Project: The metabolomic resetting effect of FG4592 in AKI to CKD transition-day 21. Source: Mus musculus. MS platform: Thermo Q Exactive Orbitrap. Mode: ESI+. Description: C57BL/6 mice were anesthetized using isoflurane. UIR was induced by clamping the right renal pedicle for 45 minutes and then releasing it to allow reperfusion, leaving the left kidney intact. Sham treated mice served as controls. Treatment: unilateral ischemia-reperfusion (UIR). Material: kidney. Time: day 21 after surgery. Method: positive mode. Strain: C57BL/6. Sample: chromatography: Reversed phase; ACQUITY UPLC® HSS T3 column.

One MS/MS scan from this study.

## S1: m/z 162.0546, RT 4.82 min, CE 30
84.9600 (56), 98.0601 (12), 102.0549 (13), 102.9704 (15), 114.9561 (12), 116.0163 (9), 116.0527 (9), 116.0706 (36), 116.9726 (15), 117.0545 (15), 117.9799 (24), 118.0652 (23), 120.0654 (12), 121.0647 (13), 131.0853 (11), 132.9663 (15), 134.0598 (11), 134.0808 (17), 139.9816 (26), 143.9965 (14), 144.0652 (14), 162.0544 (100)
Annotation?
Best ion formula, uncertain: C9H8NO2+. The spectrum may be mixed.
